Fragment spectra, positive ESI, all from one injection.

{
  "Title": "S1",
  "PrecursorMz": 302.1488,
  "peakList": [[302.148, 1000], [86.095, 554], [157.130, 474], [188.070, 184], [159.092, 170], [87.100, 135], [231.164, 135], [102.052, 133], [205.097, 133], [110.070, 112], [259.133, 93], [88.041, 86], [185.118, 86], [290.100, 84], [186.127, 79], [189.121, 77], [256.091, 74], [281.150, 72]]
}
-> Ion formula probably C16H20N3O3+. This scan alone may not settle the call. It comes off at 108 s.

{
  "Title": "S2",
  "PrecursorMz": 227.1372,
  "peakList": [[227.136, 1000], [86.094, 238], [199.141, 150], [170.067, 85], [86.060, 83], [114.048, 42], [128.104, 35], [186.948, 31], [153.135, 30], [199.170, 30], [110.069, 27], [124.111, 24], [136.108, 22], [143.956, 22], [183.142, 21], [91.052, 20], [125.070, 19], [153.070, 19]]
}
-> Likely formula C11H18N2O3 ([M+H]+, ion C11H19N2O3+). This scan alone may not settle the call. Estimated probability 0.87. It comes off at 98 s.
Structure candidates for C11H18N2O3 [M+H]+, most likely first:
- cyclo(L-Leu-L-4-Hyp), CC(C)CC1NC(=O)C2CC(O)CN2C1=O 15%
- CC(C)CC1NC(=O)C2C(O)CCN2C1=O 8%
- CCC(C)C1NC(=O)C2C(O)CCN2C1=O 7%
- CCC(C)C1NC(=O)C2CC(O)CN2C1=O 6%
- none of these 64%

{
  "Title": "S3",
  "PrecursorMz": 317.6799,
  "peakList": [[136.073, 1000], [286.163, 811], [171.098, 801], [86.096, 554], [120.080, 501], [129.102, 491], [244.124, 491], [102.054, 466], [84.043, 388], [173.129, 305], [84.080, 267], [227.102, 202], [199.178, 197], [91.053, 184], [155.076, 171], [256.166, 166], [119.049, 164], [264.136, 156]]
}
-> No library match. No formula scored well. By mass alone: 102.054 C4H8NO2+, 91.053 C7H7+, 86.096 C5H12N+, 84.080 C5H10N+. It comes off at 105 s.

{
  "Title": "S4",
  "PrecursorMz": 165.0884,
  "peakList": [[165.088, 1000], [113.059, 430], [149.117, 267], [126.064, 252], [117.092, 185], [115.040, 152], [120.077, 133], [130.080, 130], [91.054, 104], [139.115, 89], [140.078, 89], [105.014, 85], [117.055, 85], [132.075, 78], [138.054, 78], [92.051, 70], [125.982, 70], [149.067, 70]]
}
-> Ion formula probably C8H14NaO2+. Another ion of the same compound would help confirm this. It comes off at 98 s.

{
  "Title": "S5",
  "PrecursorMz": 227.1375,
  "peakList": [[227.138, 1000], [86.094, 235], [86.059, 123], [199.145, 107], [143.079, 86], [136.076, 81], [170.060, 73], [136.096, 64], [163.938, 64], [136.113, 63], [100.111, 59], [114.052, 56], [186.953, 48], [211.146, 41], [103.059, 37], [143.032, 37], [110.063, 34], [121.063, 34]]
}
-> The ion is C11H19N2O3+. This scan alone may not settle the call. It comes off at 97 s.

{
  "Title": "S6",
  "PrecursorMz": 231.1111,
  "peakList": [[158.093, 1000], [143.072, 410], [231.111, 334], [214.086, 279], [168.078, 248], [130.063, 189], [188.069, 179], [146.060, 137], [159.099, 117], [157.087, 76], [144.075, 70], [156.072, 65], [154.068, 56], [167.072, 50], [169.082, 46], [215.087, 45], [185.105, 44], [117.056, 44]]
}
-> Ion formula probably C13H15N2O2+. This scan alone may not settle the call. It comes off at 98 s.

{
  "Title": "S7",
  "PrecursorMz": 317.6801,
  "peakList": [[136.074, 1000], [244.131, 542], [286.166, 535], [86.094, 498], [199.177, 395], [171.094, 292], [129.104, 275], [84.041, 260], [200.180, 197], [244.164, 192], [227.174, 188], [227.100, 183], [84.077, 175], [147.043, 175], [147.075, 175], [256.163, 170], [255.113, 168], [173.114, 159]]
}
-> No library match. No formula scored well. It comes off at 104 s.

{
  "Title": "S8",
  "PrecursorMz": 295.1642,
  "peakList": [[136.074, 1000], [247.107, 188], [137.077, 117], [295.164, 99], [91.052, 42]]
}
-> Likely formula C15H22N2O4 ([M+H]+, ion C15H23N2O4+). Estimated probability 0.95. It comes off at 103 s.
Structure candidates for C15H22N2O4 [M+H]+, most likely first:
- H-Tyr-Ile-OH, CCC(C)C(NC(=O)C(N)Cc1ccc(O)cc1)C(=O)O 23%
- H-Tyr-Leu-OH, CC(C)CC(NC(=O)C(N)Cc1ccc(O)cc1)C(=O)O 12%
- none of these 65%

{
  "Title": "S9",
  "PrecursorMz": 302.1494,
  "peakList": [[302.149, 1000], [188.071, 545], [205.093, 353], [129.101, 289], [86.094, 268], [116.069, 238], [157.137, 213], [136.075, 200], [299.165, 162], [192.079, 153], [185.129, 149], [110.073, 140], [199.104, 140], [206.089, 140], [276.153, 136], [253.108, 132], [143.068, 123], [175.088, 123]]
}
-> The ion is C16H20N3O3+. This scan alone may not settle the call. It comes off at 106 s.

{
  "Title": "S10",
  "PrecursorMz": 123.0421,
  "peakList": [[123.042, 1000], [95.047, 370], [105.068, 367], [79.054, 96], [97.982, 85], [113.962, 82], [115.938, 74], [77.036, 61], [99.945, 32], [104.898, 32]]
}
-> Likely formula C7H6O2 ([M+H]+, ion C7H7O2+). It comes off at 97 s.

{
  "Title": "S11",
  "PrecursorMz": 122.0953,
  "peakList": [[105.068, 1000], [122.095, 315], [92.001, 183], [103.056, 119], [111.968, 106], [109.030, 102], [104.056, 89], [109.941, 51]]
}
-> The ion is C8H12N+. This scan alone may not settle the call. Estimated probability 0.97. It comes off at 102 s.

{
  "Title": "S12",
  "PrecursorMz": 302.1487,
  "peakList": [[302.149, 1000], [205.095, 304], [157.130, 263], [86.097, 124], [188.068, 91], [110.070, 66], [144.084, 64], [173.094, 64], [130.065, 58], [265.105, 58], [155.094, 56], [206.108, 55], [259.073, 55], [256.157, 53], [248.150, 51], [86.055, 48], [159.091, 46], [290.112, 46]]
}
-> Likely formula C16H19N3O3 ([M+H]+, ion C16H20N3O3+). This scan alone may not settle the call. Estimated probability 0.77. It comes off at 107 s.
Structure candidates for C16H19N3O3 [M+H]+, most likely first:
- prolyltryptophan, O=C(O)C(Cc1c[nH]c2ccccc12)NC(=O)C1CCCN1 39%
- none of these 61%

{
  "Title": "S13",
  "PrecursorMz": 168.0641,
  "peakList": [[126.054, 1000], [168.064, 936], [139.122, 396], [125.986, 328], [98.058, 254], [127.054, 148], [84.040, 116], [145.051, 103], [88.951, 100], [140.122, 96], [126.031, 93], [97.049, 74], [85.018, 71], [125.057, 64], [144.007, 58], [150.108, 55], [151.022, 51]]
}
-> Likely formula C8H9NO3 ([M+H]+, ion C8H10NO3+). This scan alone may not settle the call. Estimated probability 0.87. It comes off at 107 s.

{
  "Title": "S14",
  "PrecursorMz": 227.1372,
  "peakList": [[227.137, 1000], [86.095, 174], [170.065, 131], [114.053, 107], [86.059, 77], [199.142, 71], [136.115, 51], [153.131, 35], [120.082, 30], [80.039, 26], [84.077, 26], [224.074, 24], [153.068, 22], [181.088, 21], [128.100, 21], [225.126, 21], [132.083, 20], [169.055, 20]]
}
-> The ion is C11H19N2O3+. This scan alone may not settle the call. It comes off at 98 s.

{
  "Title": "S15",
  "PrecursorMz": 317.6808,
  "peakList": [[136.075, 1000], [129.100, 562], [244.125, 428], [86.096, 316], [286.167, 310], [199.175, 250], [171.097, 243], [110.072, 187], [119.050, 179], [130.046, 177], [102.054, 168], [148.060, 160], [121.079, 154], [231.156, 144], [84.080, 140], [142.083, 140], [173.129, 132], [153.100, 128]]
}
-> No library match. No formula scored well. By mass alone: 102.054 C4H8NO2+, 86.096 C5H12N+, 84.080 C5H10N+. It comes off at 105 s.

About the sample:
Instrument: maXis
Study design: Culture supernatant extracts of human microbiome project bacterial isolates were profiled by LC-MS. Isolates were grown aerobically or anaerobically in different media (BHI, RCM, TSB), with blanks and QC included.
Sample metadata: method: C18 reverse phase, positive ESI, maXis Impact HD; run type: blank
Project: HMP cultures full set
Keywords: bacteria, cultures, gut
Accession: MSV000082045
